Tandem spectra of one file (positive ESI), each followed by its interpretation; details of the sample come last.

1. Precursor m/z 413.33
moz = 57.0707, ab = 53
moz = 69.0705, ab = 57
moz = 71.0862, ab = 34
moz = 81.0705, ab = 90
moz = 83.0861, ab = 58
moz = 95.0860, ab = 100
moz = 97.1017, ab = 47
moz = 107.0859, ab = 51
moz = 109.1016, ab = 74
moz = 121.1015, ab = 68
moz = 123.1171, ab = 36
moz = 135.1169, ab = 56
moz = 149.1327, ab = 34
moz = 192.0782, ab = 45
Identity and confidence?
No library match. No confident formula. Fragments with one fitting formula: 109.1016 C8H13+, 107.0859 C8H11+, 97.1017 C7H13+, 95.0860 C7H11+, 83.0861 C6H11+, 81.0705 C6H9+, 71.0862 C5H11+, 69.0705 C5H9+. Retention 400 s.

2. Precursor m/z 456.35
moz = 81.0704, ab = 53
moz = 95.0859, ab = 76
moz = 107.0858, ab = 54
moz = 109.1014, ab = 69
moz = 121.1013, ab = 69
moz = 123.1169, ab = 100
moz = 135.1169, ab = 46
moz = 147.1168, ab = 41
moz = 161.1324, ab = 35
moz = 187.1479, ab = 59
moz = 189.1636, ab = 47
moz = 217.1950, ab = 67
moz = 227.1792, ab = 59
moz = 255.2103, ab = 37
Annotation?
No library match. No confident formula. Fragments with one fitting formula: 109.1014 C8H13+, 107.0858 C8H11+, 95.0859 C7H11+, 81.0704 C6H9+. Retention 400 s.

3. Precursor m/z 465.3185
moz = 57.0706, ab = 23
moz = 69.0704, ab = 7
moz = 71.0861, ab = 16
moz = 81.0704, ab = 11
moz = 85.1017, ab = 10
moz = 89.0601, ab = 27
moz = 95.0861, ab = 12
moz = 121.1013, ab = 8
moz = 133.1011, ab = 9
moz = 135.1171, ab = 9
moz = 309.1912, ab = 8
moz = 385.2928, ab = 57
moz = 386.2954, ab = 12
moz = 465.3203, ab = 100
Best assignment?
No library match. No confident formula. Fragments with one fitting formula: 95.0861 C7H11+, 89.0601 C4H9O2+, 85.1017 C6H13+, 81.0704 C6H9+, 71.0861 C5H11+, 69.0704 C5H9+. Possible markers: 89.0601 (polyethylene glycol unit). Retention 405 s.

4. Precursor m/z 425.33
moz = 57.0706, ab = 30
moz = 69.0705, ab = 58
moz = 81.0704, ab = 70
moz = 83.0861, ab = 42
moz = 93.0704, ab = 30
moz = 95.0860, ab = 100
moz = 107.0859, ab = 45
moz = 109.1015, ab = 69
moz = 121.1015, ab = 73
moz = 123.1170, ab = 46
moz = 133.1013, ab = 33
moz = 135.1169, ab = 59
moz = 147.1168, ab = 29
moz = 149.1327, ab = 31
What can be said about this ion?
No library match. No confident formula. Fragments with one fitting formula: 109.1015 C8H13+, 107.0859 C8H11+, 95.0860 C7H11+, 93.0704 C7H9+, 83.0861 C6H11+, 81.0704 C6H9+, 69.0705 C5H9+. Retention 406 s.

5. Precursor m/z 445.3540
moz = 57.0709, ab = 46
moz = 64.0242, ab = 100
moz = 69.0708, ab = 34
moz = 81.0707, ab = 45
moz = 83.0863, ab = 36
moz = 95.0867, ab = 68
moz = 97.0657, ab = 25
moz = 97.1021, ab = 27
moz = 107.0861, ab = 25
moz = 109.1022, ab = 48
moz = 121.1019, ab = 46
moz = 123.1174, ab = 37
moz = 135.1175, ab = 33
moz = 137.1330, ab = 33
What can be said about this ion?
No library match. No confident formula. Fragments with one fitting formula: 137.1330 C10H17+, 107.0861 C8H11+. Retention 419 s.

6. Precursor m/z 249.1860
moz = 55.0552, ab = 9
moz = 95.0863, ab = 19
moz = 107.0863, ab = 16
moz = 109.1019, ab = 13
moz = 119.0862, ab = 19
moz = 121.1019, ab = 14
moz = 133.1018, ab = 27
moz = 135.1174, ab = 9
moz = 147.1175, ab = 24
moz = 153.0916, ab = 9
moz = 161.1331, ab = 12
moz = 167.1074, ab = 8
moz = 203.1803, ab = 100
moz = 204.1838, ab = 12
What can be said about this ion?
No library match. No confident formula. Fragments with one fitting formula: 167.1074 C10H15O2+, 153.0916 C9H13O2+, 119.0862 C9H11+, 109.1019 C8H13+, 107.0863 C8H11+. Retention 421 s.

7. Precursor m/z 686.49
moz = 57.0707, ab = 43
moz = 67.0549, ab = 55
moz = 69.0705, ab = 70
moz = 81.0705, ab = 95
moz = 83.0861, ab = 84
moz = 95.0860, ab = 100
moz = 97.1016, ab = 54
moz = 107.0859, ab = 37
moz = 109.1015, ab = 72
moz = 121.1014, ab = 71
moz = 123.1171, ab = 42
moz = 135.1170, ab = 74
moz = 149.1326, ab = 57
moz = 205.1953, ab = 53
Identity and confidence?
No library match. No confident formula. Fragments with one fitting formula: 109.1015 C8H13+, 107.0859 C8H11+, 97.1016 C7H13+, 95.0860 C7H11+, 83.0861 C6H11+, 81.0705 C6H9+, 69.0705 C5H9+, 67.0549 C5H7+. Retention 423 s.

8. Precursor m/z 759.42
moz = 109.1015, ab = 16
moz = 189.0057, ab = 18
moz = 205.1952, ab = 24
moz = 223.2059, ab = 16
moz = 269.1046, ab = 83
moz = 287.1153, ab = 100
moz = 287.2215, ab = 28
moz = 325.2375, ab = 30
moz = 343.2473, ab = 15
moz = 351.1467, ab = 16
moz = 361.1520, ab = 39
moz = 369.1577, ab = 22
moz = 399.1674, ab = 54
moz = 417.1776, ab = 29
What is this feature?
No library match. No confident formula. Fragments with one fitting formula: 109.1015 C8H13+. Retention 423 s.

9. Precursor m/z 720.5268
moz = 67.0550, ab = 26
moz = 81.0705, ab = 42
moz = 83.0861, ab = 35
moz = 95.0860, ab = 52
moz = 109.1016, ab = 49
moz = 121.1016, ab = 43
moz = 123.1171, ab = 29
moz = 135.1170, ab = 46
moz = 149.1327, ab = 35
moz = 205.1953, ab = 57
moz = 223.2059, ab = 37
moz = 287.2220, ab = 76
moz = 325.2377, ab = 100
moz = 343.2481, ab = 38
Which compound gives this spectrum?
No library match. No confident formula. Fragments with one fitting formula: 109.1016 C8H13+, 95.0860 C7H11+, 83.0861 C6H11+, 81.0705 C6H9+. Retention 423 s.

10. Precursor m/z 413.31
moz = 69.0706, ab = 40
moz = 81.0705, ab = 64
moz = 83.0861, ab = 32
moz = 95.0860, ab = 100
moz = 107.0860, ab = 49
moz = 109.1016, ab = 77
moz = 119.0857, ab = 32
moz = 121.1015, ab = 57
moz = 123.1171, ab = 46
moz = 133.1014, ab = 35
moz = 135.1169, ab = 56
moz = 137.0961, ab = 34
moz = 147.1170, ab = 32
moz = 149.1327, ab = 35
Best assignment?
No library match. No confident formula. Fragments with one fitting formula: 137.0961 C9H13O+, 119.0857 C9H11+, 109.1016 C8H13+, 107.0860 C8H11+, 95.0860 C7H11+, 83.0861 C6H11+, 81.0705 C6H9+, 69.0706 C5H9+. Retention 427 s.

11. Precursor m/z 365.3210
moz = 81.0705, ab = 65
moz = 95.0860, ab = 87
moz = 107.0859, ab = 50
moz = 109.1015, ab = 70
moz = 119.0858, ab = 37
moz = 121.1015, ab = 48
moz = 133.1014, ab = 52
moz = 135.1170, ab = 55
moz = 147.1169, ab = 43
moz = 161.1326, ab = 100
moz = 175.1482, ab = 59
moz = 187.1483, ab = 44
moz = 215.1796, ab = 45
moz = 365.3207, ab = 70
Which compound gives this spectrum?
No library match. No confident formula. Fragments with one fitting formula: 119.0858 C9H11+, 109.1015 C8H13+, 107.0859 C8H11+, 95.0860 C7H11+, 81.0705 C6H9+. Retention 431 s.

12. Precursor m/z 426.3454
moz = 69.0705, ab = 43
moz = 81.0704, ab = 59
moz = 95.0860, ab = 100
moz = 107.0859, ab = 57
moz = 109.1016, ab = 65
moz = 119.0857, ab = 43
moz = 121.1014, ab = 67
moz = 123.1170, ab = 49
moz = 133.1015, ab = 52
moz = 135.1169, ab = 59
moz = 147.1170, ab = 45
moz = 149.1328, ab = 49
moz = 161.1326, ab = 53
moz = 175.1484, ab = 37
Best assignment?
Ion formula probably C29H45O2+. What was isolated is the M+1 isotope of that ion. Estimated probability 0.83. Retention 432 s.

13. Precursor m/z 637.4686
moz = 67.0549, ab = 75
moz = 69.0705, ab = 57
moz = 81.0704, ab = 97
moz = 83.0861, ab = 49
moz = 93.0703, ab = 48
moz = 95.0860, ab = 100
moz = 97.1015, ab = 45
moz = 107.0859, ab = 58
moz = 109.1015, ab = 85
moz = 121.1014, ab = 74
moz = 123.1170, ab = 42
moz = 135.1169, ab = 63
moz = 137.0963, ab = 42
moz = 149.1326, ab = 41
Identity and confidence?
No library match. No confident formula. Fragments with one fitting formula: 137.0963 C9H13O+, 109.1015 C8H13+, 107.0859 C8H11+, 97.1015 C7H13+, 95.0860 C7H11+, 93.0703 C7H9+, 83.0861 C6H11+, 81.0704 C6H9+, 69.0705 C5H9+, 67.0549 C5H7+. Retention 432 s.

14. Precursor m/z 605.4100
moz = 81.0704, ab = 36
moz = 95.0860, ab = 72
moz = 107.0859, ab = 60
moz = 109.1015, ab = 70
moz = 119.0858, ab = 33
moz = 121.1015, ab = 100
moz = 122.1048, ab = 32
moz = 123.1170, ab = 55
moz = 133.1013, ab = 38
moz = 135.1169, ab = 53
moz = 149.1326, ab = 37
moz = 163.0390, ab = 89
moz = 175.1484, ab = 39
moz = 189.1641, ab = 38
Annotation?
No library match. No confident formula. Fragments with one fitting formula: 119.0858 C9H11+, 109.1015 C8H13+, 107.0859 C8H11+, 95.0860 C7H11+, 81.0704 C6H9+. Retention 434 s.

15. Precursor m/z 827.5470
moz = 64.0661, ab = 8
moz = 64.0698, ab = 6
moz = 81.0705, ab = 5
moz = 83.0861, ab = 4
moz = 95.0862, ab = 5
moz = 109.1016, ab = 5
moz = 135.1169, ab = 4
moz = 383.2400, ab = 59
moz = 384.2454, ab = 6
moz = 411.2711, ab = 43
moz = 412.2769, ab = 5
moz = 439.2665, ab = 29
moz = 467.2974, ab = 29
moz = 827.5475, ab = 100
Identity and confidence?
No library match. No confident formula. Fragments with one fitting formula: 109.1016 C8H13+, 95.0862 C7H11+, 83.0861 C6H11+, 81.0705 C6H9+. Retention 436 s.

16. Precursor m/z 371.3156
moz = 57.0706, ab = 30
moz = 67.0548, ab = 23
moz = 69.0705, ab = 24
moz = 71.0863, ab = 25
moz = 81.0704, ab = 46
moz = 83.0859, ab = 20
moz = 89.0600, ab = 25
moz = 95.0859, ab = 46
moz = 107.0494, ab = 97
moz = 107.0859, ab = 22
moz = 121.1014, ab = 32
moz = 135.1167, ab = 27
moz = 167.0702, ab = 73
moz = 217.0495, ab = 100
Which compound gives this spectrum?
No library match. No confident formula. Fragments with one fitting formula: 107.0859 C8H11+, 107.0494 C7H7O+, 95.0859 C7H11+, 89.0600 C4H9O2+, 83.0859 C6H11+, 81.0704 C6H9+, 71.0863 C5H11+, 69.0705 C5H9+, 67.0548 C5H7+, 57.0706 C4H9+. Possible markers: 89.0600 (polyethylene glycol unit). Retention 439 s.

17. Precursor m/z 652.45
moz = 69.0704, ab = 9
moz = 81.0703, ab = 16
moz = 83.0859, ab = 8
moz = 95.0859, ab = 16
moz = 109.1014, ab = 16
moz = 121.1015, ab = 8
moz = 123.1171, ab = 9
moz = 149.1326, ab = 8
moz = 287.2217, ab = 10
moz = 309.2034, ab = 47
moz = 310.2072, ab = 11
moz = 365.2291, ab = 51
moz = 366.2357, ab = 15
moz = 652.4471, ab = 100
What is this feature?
Ion formula probably C35H64NaO9+. Retention 439 s.

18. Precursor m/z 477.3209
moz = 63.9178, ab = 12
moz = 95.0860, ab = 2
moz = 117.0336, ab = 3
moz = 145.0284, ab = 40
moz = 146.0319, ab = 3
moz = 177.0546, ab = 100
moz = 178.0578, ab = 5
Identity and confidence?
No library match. No confident formula. Retention 442 s.

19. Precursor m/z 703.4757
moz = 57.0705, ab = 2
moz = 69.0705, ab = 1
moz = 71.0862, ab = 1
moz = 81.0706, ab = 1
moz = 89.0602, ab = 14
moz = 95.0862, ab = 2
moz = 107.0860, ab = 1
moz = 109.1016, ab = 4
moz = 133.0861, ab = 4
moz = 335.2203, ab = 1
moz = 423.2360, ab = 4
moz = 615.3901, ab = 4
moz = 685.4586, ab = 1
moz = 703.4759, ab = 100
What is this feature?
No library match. No confident formula. Fragments with one fitting formula: 109.1016 C8H13+, 107.0860 C8H11+, 95.0862 C7H11+, 89.0602 C4H9O2+, 81.0706 C6H9+, 71.0862 C5H11+, 69.0705 C5H9+, 57.0705 C4H9+. Possible markers: 89.0602 (polyethylene glycol unit). Retention 447 s.

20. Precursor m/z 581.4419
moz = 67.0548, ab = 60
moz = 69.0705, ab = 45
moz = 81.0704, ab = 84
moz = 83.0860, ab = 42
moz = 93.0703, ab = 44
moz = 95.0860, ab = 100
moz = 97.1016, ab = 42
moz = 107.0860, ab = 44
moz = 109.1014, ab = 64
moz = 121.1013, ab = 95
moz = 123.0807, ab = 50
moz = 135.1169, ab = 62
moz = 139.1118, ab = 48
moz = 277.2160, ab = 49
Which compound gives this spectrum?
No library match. No confident formula. Fragments with one fitting formula: 139.1118 C9H15O+, 123.0807 C8H11O+, 109.1014 C8H13+, 107.0860 C8H11+, 97.1016 C7H13+, 95.0860 C7H11+, 93.0703 C7H9+, 83.0860 C6H11+, 81.0704 C6H9+, 69.0705 C5H9+, 67.0548 C5H7+. Retention 447 s.

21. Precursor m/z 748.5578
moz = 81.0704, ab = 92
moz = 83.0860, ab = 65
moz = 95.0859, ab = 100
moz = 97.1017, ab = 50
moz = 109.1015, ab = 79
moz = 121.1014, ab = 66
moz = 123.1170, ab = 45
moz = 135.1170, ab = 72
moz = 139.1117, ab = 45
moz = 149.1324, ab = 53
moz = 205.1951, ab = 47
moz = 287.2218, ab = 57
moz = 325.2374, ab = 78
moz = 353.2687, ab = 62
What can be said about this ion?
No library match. No confident formula. Fragments with one fitting formula: 139.1117 C9H15O+, 109.1015 C8H13+, 97.1017 C7H13+, 95.0859 C7H11+, 83.0860 C6H11+, 81.0704 C6H9+. Retention 452 s.

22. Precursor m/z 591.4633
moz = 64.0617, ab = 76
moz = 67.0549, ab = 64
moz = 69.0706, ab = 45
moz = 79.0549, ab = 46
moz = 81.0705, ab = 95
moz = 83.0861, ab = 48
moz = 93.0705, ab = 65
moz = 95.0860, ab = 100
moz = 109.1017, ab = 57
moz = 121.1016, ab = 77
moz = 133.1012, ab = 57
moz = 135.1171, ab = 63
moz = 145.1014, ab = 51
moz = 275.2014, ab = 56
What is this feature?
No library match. No confident formula. Fragments with one fitting formula: 145.1014 C11H13+, 109.1017 C8H13+, 95.0860 C7H11+, 93.0705 C7H9+, 83.0861 C6H11+, 81.0705 C6H9+, 79.0549 C6H7+, 67.0549 C5H7+. Retention 452 s.

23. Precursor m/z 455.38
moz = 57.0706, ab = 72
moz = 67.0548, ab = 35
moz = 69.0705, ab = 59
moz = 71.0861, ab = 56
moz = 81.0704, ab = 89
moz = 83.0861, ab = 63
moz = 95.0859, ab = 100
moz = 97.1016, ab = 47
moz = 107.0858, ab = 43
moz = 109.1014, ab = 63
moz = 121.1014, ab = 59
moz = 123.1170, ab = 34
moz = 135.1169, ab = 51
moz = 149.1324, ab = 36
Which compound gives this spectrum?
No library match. No confident formula. Fragments with one fitting formula: 109.1014 C8H13+, 107.0858 C8H11+, 97.1016 C7H13+, 95.0859 C7H11+, 83.0861 C6H11+, 81.0704 C6H9+, 71.0861 C5H11+, 69.0705 C5H9+, 67.0548 C5H7+, 57.0706 C4H9+. Retention 456 s.

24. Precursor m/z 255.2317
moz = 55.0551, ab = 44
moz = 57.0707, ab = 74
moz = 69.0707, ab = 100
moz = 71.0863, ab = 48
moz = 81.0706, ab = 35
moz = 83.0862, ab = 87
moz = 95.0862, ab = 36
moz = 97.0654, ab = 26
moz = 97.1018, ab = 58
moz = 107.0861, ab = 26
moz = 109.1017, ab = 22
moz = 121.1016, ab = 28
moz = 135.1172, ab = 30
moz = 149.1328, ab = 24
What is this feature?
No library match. No confident formula. Fragments with one fitting formula: 109.1017 C8H13+, 97.1018 C7H13+, 97.0654 C6H9O+, 95.0862 C7H11+, 83.0862 C6H11+, 81.0706 C6H9+. Retention 458 s.

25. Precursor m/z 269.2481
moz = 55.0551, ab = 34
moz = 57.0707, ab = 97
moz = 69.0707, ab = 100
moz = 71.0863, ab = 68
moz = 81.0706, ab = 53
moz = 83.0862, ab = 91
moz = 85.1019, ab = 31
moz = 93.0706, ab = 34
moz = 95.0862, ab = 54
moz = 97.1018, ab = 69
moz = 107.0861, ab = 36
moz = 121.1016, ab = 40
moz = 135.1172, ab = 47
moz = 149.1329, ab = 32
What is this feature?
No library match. No confident formula. Fragments with one fitting formula: 97.1018 C7H13+, 95.0862 C7H11+, 85.1019 C6H13+, 83.0862 C6H11+, 81.0706 C6H9+. Retention 458 s.

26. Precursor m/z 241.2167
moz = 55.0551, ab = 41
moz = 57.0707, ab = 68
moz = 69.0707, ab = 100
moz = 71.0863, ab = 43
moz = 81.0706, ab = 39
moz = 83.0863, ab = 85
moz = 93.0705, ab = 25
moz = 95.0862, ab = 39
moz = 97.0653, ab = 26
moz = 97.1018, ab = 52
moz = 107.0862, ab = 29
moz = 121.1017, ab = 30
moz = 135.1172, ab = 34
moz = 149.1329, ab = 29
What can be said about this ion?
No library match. No confident formula. Fragments with one fitting formula: 97.1018 C7H13+, 97.0653 C6H9O+, 95.0862 C7H11+, 83.0863 C6H11+, 81.0706 C6H9+. Retention 458 s.

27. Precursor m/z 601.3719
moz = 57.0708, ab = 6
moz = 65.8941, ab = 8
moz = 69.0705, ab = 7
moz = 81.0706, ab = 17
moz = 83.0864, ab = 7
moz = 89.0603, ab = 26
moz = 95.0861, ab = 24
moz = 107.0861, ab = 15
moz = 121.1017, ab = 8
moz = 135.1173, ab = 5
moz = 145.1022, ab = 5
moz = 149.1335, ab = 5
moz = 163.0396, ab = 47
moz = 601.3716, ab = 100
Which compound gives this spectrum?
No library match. No confident formula. Fragments with one fitting formula: 107.0861 C8H11+, 95.0861 C7H11+, 89.0603 C4H9O2+, 81.0706 C6H9+, 69.0705 C5H9+. Possible markers: 89.0603 (polyethylene glycol unit). Retention 459 s.

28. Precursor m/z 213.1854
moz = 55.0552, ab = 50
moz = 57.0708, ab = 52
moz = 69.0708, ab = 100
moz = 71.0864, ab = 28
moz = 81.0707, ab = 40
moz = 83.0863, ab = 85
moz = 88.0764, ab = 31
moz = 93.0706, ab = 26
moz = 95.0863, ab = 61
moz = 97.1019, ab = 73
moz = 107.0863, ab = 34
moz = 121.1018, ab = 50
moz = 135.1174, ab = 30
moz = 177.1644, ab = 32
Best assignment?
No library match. No confident formula. Fragments with one fitting formula: 97.1019 C7H13+, 95.0863 C7H11+. Retention 459 s.

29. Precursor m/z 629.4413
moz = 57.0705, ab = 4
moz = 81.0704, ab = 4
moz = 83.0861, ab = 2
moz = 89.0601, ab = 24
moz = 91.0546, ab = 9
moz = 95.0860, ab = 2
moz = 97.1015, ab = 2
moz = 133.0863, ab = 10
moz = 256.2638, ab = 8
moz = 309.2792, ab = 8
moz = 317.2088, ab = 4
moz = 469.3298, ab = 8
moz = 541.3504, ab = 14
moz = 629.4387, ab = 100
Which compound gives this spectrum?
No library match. No confident formula. Fragments with one fitting formula: 97.1015 C7H13+, 95.0860 C7H11+, 91.0546 C7H7+, 89.0601 C4H9O2+, 83.0861 C6H11+, 81.0704 C6H9+, 57.0705 C4H9+. Possible markers: 91.0546 (benzyl or tropylium), 89.0601 (polyethylene glycol unit). Retention 459 s.

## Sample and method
Organism or sample type: Euphorbiaceae
Mass spectrometer: Q-Exactive Plus
Study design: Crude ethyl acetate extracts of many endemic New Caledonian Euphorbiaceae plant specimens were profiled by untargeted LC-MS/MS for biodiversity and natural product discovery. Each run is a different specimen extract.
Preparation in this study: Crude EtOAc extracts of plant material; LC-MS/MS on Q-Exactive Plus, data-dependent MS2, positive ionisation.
Sample metadata: method: Q-Exactive Plus, ddMS2, positive mode; setting: New Caledonia; material: plant crude extract; extract: ethyl acetate
Data set: New Caledonian Euphorbiaceae part2
MassIVE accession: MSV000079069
